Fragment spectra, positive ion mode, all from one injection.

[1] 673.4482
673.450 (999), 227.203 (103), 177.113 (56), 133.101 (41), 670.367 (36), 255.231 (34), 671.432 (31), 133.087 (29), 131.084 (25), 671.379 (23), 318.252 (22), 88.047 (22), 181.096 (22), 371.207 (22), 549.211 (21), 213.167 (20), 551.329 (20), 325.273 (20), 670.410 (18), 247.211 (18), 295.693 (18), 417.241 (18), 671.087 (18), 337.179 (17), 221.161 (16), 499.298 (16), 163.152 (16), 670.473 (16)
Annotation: Ion formula probably C36H65O11+. A better scan would help confirm this. It comes off at 403 s.

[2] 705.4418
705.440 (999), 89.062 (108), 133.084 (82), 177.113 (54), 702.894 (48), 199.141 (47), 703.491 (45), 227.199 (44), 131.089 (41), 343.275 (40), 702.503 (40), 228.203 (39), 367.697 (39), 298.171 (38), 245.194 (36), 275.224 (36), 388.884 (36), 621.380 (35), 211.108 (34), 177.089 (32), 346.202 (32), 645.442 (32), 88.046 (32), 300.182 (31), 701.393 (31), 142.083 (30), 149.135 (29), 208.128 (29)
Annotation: Ion formula probably C34H66NaO13+. A better scan would help confirm this. It comes off at 404 s.

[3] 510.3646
227.201 (999, C14H27O2+), 255.232 (333, C16H31O2+), 510.368 (233, precursor), 256.235 (137), 89.060 (103, C4H9O2+), 133.088 (81), 507.297 (78), 228.204 (55), 500.325 (50), 508.285 (49), 465.345 (47), 327.198 (45)
Annotation: Ion formula probably C25H52NO9+. Estimated probability 0.66. It comes off at 406 s.
Chance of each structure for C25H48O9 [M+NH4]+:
0.42 CCCCCCCCCCCC(=O)OCCOCCOCCOCCOCCOCC(=O)OC
0.12 CCCCCCCCCCCC(=O)OCCOCCOCCOCCOCCOCCC(=O)O
0.46 none of these

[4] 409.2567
409.258 (999, precursor), 349.234 (250, C19H34NaO4+ (C2H4O2 lost)), 83.012 (67, C4H3O2+), 289.217 (66, C19H29O2+ (C2H9NaO4 lost)), 295.148 (57), 407.232 (42), 145.138 (40), 159.101 (37, C8H15O3+), 207.211 (35, C15H27+), 105.070 (33, C8H9+), 106.076 (32), 89.061 (28), 350.231 (28), 241.224 (27), 290.214 (27), 231.210 (25, C17H27+ (C4H11NaO6 lost)), 163.095 (22), 233.231 (22), 271.162 (22), 351.241 (20), 99.116 (19, C7H15+), 139.114 (19)
Annotation: Ion formula probably C21H38NaO6+. A better scan would help confirm this. Estimated probability 0.81. It comes off at 403 s.

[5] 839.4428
839.442 (999, precursor), 837.463 (378), 779.419 (190), 659.382 (160, C30H59O15+ (C11H9NaO lost)), 599.353 (154, C33H52NaO8+), 539.332 (107, C31H48NaO6+), 479.318 (105, C24H47O9+), 836.445 (84), 147.119 (83), 777.440 (83, C40H66NaO13+ (CH2O3 lost)), 133.089 (81), 780.420 (79), 717.424 (78, C33H65O16+ (C8H3Na lost)), 719.404 (76), 836.520 (71), 778.432 (70), 720.395 (63, C35H60O15+•), 835.447 (60), 121.104 (55), 824.468 (49), 540.341 (48, C31H49NaO6+•), 798.478 (45), 291.228 (43, C17H32NaO2+), 660.372 (42, C33H56O13+•), 227.178 (40), 559.355 (37), 657.413 (37), 147.073 (36)
Annotation: Ion formula probably C41H68NaO16+. A better scan would help confirm this. Estimated probability 0.79. It comes off at 405 s.

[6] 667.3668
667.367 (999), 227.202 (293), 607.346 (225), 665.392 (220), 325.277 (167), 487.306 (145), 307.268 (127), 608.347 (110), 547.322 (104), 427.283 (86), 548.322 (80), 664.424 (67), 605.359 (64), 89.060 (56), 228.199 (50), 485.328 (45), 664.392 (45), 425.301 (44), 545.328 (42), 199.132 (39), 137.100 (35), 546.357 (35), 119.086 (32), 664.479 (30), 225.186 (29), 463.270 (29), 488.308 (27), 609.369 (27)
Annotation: Losses from the precursor: C2H4O2 to 607.346. Low-mass fragments fit 119.086 C9H11+, 89.060 C4H9O2+. It comes off at 402 s.

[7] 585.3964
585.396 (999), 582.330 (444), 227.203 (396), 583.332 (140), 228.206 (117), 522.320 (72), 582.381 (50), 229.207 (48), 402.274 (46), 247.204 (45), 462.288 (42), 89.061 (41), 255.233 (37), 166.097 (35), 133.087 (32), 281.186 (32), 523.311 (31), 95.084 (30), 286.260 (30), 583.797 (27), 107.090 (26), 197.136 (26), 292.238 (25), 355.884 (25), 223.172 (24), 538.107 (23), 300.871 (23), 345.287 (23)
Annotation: Ion formula probably C32H57O9+. A better scan would help confirm this. It comes off at 405 s.

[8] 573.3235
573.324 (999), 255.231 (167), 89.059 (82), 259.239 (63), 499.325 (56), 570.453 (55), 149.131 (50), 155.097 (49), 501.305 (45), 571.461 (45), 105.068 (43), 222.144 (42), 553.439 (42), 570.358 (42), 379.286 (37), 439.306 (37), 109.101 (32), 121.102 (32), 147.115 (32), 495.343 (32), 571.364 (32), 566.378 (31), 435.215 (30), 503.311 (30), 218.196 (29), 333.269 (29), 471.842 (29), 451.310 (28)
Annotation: Low-mass fragments fit 149.131 C11H17+, 121.102 C9H13+, 109.101 C8H13+, 89.059 C4H9O2+. It comes off at 405 s.

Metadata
Source: Homo sapiens
MS platform: maXis impact HD
Study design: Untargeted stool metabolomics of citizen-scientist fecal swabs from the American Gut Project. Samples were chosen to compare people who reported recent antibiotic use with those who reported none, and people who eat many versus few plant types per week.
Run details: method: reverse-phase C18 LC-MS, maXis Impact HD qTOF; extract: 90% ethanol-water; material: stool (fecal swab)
Data set: American Gut Phase 1 - Metabolomics
